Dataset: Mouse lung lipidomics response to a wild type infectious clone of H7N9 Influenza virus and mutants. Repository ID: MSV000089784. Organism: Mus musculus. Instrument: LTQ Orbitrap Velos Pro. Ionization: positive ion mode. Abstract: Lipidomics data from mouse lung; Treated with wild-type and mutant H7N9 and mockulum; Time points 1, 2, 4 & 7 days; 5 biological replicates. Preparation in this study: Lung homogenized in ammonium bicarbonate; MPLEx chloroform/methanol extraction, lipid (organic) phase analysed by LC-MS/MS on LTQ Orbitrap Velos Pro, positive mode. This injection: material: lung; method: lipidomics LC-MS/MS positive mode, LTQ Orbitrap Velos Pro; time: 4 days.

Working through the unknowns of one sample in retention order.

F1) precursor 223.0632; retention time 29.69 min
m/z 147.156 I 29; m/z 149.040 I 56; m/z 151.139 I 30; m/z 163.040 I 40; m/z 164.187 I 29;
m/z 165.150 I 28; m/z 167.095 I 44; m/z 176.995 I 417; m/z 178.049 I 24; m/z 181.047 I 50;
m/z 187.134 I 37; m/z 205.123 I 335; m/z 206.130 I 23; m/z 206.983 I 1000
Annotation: Likely siloxane background ion. A better scan would help confirm this.

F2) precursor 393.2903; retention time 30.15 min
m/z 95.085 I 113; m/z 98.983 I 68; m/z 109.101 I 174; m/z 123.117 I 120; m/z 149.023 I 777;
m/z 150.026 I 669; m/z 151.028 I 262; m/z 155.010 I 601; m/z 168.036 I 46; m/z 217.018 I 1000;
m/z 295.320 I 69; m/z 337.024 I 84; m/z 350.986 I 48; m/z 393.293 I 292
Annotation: By mass alone: 123.117 C9H15+, 109.101 C8H13+, 95.085 C7H11+.

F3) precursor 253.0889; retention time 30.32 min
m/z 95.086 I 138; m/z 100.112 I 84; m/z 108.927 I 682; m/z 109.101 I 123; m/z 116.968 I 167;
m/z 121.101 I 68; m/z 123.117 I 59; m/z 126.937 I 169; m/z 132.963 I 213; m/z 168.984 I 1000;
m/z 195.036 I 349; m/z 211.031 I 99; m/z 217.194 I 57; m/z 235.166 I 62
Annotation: By mass alone: 123.117 C9H15+, 121.101 C9H13+, 109.101 C8H13+, 95.086 C7H11+.

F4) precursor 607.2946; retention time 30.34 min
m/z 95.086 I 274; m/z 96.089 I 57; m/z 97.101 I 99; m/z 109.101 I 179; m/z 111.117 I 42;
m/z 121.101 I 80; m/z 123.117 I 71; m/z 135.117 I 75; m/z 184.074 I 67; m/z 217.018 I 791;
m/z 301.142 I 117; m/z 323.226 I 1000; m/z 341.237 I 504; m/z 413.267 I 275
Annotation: By mass alone: 135.117 C10H15+, 123.117 C9H15+, 121.101 C9H13+, 109.101 C8H13+, 97.101 C7H13+, 95.086 C7H11+. Tentative formulas, best first: C32H49O7P2+, score 0.12.

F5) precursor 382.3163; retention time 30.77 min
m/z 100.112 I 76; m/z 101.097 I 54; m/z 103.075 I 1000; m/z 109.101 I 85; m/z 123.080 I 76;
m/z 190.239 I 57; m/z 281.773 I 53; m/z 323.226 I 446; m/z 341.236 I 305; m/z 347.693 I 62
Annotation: By mass alone: 123.080 C8H11O+, 109.101 C8H13+, 103.075 C5H11O2+, 101.097 C6H13O+, 100.112 C6H14N+.

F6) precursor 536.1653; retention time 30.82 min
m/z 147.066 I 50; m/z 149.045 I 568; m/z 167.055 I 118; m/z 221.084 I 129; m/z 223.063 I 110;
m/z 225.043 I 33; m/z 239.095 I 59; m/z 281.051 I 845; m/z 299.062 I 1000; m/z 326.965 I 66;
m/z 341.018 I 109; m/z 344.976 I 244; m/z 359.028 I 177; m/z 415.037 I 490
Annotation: By mass alone: 149.045 C5H9O5+, 147.066 C6H11O4+.

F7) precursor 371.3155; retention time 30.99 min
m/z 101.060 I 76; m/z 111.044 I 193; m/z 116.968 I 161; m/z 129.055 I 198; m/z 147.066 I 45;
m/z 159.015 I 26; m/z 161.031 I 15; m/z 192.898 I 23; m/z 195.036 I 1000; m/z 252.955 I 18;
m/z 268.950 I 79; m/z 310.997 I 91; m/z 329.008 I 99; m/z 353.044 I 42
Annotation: The ion is C22H43O4+. Much of the strong signal is not assigned to this ion.

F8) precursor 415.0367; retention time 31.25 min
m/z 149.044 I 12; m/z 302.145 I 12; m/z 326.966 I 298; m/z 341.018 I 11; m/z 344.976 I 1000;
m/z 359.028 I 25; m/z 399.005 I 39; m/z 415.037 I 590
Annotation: Likely inorganic or metal-containing ion.

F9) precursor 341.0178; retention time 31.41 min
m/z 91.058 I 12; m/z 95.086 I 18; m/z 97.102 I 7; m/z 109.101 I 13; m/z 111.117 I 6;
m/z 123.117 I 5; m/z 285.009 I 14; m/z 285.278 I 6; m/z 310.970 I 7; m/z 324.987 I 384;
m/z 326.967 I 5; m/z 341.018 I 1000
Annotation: Tentative formulas, best first: C10H15O9P2+, score 0.45.

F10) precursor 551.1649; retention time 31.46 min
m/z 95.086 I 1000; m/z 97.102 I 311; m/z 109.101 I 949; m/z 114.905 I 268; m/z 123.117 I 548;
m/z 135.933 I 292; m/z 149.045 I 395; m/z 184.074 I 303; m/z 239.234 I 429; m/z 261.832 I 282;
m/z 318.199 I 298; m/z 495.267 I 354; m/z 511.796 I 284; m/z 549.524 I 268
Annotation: By mass alone: 149.045 C5H9O5+, 123.117 C9H15+, 109.101 C8H13+, 97.102 C7H13+, 95.086 C7H11+.

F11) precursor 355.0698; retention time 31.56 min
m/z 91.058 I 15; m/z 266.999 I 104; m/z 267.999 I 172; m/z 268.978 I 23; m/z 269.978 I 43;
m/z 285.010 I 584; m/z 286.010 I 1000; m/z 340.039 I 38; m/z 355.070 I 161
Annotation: Likely siloxane background ion. A better scan would help confirm this.

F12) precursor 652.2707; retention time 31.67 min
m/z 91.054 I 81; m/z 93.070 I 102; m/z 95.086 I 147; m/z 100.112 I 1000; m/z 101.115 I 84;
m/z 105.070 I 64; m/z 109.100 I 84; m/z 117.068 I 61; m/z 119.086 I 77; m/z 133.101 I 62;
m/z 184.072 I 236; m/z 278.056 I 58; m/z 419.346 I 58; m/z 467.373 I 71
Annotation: By mass alone: 133.101 C10H13+, 119.086 C9H11+, 105.070 C8H9+, 100.112 C6H14N+, 95.086 C7H11+, 93.070 C7H9+, 91.054 C7H7+.

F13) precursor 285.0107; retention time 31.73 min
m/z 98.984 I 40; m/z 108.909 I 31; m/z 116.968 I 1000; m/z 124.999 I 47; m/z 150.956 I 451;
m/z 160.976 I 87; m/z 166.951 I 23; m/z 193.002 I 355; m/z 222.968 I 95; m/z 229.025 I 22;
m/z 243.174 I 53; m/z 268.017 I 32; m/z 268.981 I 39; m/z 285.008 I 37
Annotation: Likely inorganic or metal-containing ion.

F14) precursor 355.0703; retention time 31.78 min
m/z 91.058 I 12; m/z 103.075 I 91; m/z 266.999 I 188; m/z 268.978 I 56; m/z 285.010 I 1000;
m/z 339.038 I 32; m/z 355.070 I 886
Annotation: Likely siloxane background ion.

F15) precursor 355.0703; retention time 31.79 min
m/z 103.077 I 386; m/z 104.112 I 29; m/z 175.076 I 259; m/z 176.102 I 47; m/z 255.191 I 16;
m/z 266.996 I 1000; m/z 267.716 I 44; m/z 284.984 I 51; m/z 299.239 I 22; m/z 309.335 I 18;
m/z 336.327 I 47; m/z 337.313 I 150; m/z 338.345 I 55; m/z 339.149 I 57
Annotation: Likely siloxane background ion. A better scan would help confirm this.

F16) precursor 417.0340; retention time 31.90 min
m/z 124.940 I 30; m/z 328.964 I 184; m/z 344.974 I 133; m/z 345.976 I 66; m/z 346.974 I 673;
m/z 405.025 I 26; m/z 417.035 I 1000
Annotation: Likely inorganic or metal-containing ion.

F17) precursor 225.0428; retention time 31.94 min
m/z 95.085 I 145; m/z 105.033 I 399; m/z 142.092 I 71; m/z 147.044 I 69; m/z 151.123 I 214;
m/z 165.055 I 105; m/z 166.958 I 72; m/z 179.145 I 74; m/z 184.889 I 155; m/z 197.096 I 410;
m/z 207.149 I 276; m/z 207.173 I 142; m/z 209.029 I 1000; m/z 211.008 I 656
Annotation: No confident match or formula.

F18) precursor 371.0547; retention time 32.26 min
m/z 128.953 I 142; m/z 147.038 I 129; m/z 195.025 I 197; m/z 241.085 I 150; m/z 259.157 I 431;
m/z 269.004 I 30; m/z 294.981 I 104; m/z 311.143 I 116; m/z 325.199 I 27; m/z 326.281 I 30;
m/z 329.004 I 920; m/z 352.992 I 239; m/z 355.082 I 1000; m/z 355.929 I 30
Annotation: Likely metal adduct ion. A better scan would help confirm this.

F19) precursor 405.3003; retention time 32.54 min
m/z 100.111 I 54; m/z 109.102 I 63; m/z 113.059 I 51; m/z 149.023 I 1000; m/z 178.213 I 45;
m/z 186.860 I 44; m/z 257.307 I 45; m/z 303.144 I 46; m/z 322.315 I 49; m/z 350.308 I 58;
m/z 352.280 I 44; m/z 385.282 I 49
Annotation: By mass alone: 109.102 C8H13+. Tentative formulas, best first: C25H41O4+, score 0.46.

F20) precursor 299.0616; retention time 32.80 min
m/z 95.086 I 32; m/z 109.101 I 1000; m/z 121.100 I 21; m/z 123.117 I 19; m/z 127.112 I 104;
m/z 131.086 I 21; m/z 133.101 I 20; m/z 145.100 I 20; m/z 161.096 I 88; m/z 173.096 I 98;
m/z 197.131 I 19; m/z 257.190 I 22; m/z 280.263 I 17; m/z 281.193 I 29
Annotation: Tentative formulas, best first: C13H16ClN2O2S+, score 0.32.

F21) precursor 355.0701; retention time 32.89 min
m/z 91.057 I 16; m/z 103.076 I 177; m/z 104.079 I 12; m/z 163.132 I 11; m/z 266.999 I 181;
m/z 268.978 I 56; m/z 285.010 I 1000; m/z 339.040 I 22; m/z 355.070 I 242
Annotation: Likely siloxane background ion.

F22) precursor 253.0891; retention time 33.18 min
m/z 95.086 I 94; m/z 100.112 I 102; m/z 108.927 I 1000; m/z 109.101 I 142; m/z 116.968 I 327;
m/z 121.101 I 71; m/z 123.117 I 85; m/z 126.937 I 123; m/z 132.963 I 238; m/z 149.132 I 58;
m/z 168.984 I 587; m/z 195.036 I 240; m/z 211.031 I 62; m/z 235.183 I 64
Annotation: By mass alone: 149.132 C11H17+, 123.117 C9H15+, 121.101 C9H13+, 109.101 C8H13+, 95.086 C7H11+.

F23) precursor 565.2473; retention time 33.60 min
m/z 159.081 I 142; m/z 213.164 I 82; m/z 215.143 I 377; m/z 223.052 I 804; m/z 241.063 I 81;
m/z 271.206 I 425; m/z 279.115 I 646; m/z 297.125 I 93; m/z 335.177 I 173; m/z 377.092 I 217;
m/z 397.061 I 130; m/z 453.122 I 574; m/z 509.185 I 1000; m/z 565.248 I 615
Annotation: Mass differences fit C4H8 to 509.185. Tentative composition C29H43O7P2+.

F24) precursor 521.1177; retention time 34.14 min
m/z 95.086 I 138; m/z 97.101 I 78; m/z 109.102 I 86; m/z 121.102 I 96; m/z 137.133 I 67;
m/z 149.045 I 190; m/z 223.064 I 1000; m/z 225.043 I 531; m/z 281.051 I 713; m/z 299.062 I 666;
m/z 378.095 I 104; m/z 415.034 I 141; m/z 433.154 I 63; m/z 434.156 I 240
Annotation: By mass alone: 137.133 C10H17+, 121.102 C9H13+, 109.102 C8H13+, 97.101 C7H13+, 95.086 C7H11+.

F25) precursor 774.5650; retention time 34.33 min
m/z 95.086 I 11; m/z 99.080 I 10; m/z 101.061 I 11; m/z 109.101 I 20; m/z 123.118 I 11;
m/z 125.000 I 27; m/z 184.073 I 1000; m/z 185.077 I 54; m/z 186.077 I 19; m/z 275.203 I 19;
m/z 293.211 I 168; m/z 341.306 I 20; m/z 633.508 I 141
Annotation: C42H81NO9P+; most likely C42H80NO9P as [M+H]+. No structure assigned.

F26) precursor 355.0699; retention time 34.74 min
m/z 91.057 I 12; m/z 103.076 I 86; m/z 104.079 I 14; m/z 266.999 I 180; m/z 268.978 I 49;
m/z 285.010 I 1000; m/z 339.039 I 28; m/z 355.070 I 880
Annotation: Likely siloxane background ion.

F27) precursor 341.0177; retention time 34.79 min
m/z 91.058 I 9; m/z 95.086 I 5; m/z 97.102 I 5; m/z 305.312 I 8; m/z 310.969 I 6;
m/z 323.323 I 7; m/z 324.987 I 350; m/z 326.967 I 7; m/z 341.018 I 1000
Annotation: Tentative formulas, best first: C14H14ClN2O2S2+, score 0.37.

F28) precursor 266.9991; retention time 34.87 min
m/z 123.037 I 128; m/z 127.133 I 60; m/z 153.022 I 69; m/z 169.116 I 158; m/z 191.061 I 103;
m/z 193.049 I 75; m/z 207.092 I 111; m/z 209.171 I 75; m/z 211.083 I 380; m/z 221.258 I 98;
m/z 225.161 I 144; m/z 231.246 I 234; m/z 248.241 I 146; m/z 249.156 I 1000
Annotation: Likely inorganic or metal-containing ion. A better scan would help confirm this.

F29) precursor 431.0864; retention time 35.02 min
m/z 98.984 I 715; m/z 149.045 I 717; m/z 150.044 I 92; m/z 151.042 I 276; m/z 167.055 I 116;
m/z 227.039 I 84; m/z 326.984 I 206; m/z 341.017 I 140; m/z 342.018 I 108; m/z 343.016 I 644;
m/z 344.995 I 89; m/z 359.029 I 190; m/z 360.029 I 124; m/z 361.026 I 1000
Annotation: Likely metal adduct ion.
